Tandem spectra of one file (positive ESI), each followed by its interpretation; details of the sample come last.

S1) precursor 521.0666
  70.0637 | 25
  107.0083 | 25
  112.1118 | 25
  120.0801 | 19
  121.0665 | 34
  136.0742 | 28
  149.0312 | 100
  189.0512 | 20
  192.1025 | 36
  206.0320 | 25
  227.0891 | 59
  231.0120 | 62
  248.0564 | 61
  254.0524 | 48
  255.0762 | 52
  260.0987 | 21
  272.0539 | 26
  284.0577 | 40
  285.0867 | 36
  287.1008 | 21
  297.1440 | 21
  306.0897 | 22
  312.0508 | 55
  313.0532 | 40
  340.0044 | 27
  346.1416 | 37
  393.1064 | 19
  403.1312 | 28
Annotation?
Fragments with one fitting formula: 112.1118 C7H14N+, 70.0637 C4H8N+. Formula: undetermined. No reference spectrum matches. Retention 196 s.

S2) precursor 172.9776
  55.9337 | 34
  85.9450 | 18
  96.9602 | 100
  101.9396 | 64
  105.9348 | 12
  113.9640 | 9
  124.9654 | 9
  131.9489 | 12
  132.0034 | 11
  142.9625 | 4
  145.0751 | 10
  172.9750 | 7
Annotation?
Reads as inorganic or metal-containing ion. Retention 196 s.

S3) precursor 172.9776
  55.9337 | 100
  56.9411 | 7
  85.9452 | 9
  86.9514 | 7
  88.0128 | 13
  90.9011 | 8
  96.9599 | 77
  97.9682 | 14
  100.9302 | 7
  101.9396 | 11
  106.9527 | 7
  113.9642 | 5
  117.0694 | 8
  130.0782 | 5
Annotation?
Reads as inorganic or metal-containing ion. Retention 196 s.

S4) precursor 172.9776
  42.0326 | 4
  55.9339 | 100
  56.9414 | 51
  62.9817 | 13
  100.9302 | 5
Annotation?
Reads as inorganic or metal-containing ion. Retention 196 s.

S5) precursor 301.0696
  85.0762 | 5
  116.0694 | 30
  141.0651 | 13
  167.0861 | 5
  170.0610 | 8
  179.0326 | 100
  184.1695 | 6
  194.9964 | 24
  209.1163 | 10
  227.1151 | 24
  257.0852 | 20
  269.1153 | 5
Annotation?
Fragments with one fitting formula: 116.0694 C5H10NO2+. Tentative formulas, best first: C10H14N4O5P+ (71% of fragment height). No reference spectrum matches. Retention 197 s.

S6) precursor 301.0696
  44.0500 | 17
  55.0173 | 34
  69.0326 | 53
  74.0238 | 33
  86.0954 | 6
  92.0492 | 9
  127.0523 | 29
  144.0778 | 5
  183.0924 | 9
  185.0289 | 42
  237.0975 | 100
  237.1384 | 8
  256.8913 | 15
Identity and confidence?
Fragments with one fitting formula: 92.0492 C6H6N+, 86.0954 C5H12N+, 74.0238 C2H4NO2+, 55.0173 C3H3O+, 44.0500 C2H6N+. Tentative formulas, best first: C10H14N4O5P+ (86% of fragment height). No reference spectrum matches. Retention 197 s.

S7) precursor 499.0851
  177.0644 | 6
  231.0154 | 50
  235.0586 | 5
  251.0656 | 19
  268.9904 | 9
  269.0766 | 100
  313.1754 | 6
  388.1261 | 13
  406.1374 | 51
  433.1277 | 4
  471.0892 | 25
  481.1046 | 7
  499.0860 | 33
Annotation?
Tentative composition C20H23N2O9S2+. Retention 197 s.
Peak formulas, by exact mass: 177.0644 = C9H9N2O2+; 471.0892 = C19H23N2O8S2+ (loss of CO); 499.0860 = C20H23N2O9S2+ precursor
Ranked candidates for C20H22N2O9S2 [M+H]+: Pretrichodermamide A, COc1ccc(C2SSC34CC5(O)C(O)C=CC(O)C5ON3C(=O)C2NC4=O)c(O)c1OC: 0.45; not listed: 0.55

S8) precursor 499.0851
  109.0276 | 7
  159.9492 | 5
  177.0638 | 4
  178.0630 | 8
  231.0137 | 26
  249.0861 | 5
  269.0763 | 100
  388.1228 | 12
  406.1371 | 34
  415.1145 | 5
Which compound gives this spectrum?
Tentative composition C20H23N2O9S2+. Retention 197 s.
Peak formulas, by exact mass: 109.0276 = C6H5O2+; 178.0630 = C13H8N+; 249.0861 = C12H13N2O4+
Ranked candidates for C20H22N2O9S2 [M+H]+: Pretrichodermamide A, COc1ccc(C2SSC34CC5(O)C(O)C=CC(O)C5ON3C(=O)C2NC4=O)c(O)c1OC: 0.45; not listed: 0.55

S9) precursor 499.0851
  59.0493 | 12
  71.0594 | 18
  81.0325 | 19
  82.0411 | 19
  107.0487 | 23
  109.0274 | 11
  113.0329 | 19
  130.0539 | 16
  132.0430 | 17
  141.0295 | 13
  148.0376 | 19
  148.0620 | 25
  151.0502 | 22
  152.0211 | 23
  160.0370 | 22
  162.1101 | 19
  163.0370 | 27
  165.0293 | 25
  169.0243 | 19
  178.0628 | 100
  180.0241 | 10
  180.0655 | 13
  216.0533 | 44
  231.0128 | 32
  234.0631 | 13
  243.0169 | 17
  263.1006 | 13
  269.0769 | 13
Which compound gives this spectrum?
Fragments with one fitting formula: 113.0329 C4H5N2O2+, 71.0594 C3H7N2+, 59.0493 C3H7O+. Formula: undetermined. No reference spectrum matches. Retention 198 s.

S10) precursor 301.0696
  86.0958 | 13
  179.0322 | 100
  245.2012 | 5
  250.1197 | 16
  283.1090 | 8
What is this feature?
Fragments with one fitting formula: 86.0958 C5H12N+. Tentative formulas, best first: C11H13N2O8+ (45% of fragment height). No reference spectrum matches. Retention 198 s.

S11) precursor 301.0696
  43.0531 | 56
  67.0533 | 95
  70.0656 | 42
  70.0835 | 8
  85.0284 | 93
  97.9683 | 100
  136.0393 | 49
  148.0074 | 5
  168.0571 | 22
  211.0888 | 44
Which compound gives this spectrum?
Fragments with one fitting formula: 85.0284 C4H5O2+, 70.0656 C4H8N+, 43.0531 C3H7+. Tentative formulas, best first: C12H17N2O3S2+ (96% of fragment height). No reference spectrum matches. Retention 198 s.

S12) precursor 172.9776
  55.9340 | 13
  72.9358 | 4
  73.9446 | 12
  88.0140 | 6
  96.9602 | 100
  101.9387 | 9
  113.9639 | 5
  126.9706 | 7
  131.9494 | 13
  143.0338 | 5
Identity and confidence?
Reads as inorganic or metal-containing ion. Retention 199 s.

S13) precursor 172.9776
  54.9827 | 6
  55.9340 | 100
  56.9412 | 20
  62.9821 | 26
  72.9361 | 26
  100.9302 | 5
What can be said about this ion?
Reads as inorganic or metal-containing ion. Retention 199 s.

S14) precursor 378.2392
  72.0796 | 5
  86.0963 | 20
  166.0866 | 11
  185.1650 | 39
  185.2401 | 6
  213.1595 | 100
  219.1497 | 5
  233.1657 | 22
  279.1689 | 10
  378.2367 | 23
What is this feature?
[M+H]+ of C20H31N3O4; a weak lead is Ile-Val-Phe, CCC(C)C(N)C(=O)NC(C(=O)NC(Cc1ccccc1)C(=O)O)C(C)C or something close to it. Class: Polypeptides. Retention 199 s.
Peak formulas, by exact mass: 72.0796 = C4H10N+; 86.0963 = C5H12N+; 166.0866 = C9H12NO2+; 185.1650 = C10H21N2O+; 213.1595 = C11H21N2O2+; 219.1497 = C13H19N2O+; 233.1657 = C14H21N2O+; 279.1689 = C15H23N2O3+ (loss of C5H9NO); 378.2367 = C20H32N3O4+ precursor
Ranked candidates for C20H31N3O4 [M+H]+: Ile-Val-Phe, CCC(C)C(N)C(=O)NC(C(=O)NC(Cc1ccccc1)C(=O)O)C(C)C: 0.12; Leu-Val-Phe, CC(C)CC(N)C(=O)NC(C(=O)NC(Cc1ccccc1)C(=O)O)C(C)C: 0.10; Val-Leu-Phe, CC(C)CC(NC(=O)C(N)C(C)C)C(=O)NC(Cc1ccccc1)C(=O)O: 0.07; Val-Ile-Phe, CCC(C)C(NC(=O)C(N)C(C)C)C(=O)NC(Cc1ccccc1)C(=O)O: 0.06; not listed: 0.65

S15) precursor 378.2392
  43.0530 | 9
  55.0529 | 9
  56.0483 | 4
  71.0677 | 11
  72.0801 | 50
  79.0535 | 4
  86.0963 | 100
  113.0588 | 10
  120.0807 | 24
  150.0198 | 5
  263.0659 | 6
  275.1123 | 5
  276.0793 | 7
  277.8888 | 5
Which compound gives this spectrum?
[M+H]+ of C20H31N3O4; a weak lead is Val-Ile-Phe, CCC(C)C(NC(=O)C(N)C(C)C)C(=O)NC(Cc1ccccc1)C(=O)O or something close to it. A better scan would help confirm this. Retention 199 s.
Peak formulas, by exact mass: 43.0530 = C3H7+; 55.0529 = C4H7+; 56.0483 = C3H6N+; 72.0801 = C4H10N+; 79.0535 = C6H7+; 86.0963 = C5H12N+; 113.0588 = C6H9O2+; 120.0807 = C8H10N+
Ranked candidates for C20H31N3O4 [M+H]+: Val-Leu-Phe, CC(C)CC(NC(=O)C(N)C(C)C)C(=O)NC(Cc1ccccc1)C(=O)O: 0.15; Val-Ile-Phe, CCC(C)C(NC(=O)C(N)C(C)C)C(=O)NC(Cc1ccccc1)C(=O)O: 0.06; not listed: 0.79

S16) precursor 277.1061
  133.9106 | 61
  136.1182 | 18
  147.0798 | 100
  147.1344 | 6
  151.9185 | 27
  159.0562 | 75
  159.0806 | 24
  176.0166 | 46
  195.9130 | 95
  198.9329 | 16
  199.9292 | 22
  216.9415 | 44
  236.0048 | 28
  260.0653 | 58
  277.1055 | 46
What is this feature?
Tentative composition C15H17O5+. A better scan would help confirm this. Much of the strong signal is not assigned to this ion. Retention 199 s.

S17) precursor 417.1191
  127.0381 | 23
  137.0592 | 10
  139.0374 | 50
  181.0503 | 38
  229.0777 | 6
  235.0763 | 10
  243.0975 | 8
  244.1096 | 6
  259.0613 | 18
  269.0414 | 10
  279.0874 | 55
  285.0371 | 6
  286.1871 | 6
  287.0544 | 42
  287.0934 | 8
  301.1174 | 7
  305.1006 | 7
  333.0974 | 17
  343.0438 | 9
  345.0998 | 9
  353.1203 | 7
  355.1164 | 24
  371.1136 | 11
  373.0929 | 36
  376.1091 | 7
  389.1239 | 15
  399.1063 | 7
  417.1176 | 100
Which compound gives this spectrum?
Tentative composition C21H21O9+. Retention 200 s.
Peak formulas, by exact mass: 127.0381 = C6H7O3+; 137.0592 = C8H9O2+; 139.0374 = C7H7O3+; 181.0503 = C9H9O4+; 235.0763 = C16H11O2+; 259.0613 = C14H11O5+; 269.0414 = C15H9O5+; 279.0874 = C14H15O6+; 285.0371 = C15H9O6+; 287.0544 = C15H11O6+; 305.1006 = C16H17O6+; 333.0974 = C17H17O7+ (loss of C4H4O2); 343.0438 = C17H11O8+ (loss of C4H10O); 355.1164 = C20H19O6+ (loss of CH2O3); 371.1136 = C20H19O7+ (loss of CH2O2); 373.0929 = C19H17O8+ (loss of C2H4O); 389.1239 = C20H21O8+ (loss of CO); 399.1063 = C21H19O8+ (loss of H2O); 417.1176 = C21H21O9+ precursor

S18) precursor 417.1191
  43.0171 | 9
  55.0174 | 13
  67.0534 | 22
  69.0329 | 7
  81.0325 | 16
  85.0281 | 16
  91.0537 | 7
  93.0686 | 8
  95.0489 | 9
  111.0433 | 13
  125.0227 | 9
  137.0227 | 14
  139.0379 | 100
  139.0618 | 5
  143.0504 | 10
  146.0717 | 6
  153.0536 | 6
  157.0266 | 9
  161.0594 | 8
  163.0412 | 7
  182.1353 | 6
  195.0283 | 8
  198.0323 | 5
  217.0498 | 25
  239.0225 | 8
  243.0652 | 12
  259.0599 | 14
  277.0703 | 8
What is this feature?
Tentative composition C21H21O9+. Retention 200 s.
Peak formulas, by exact mass: 43.0171 = C2H3O+; 55.0174 = C3H3O+; 67.0534 = C5H7+; 69.0329 = C4H5O+; 81.0325 = C5H5O+; 85.0281 = C4H5O2+; 91.0537 = C7H7+; 93.0686 = C7H9+; 95.0489 = C6H7O+; 111.0433 = C6H7O2+; 125.0227 = C6H5O3+; 137.0227 = C7H5O3+; 139.0379 = C7H7O3+; 153.0536 = C8H9O3+; 161.0594 = C10H9O2+; 195.0283 = C9H7O5+; 217.0498 = C12H9O4+; 243.0652 = C14H11O4+; 259.0599 = C14H11O5+; 277.0703 = C14H13O6+

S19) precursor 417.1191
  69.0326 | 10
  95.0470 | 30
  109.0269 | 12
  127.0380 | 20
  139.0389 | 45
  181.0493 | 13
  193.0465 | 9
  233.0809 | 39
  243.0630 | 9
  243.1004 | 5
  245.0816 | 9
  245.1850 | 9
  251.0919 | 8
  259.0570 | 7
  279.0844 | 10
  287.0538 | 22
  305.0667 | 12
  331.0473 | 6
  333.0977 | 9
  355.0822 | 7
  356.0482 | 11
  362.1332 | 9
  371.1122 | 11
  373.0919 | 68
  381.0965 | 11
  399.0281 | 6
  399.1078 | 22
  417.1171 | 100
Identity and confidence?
Tentative composition C21H21O9+. Retention 201 s.
Peak formulas, by exact mass: 69.0326 = C4H5O+; 109.0269 = C6H5O2+; 127.0380 = C6H7O3+; 139.0389 = C7H7O3+; 181.0493 = C9H9O4+; 233.0809 = C13H13O4+; 243.0630 = C14H11O4+; 243.1004 = C15H15O3+; 245.0816 = C14H13O4+; 251.0919 = C13H15O5+; 259.0570 = C14H11O5+; 279.0844 = C14H15O6+; 287.0538 = C15H11O6+; 305.0667 = C15H13O7+; 333.0977 = C17H17O7+ (loss of C4H4O2); 355.0822 = C19H15O7+ (loss of C2H6O2); 371.1122 = C20H19O7+ (loss of CH2O2); 373.0919 = C19H17O8+ (loss of C2H4O); 381.0965 = C21H17O7+ (loss of 2 H2O); 399.1078 = C21H19O8+ (loss of H2O); 417.1171 = C21H21O9+ precursor

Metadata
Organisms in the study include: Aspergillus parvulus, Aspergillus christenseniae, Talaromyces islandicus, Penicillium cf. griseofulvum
MS platform: 6545 Q-TOF LC/MS
Project: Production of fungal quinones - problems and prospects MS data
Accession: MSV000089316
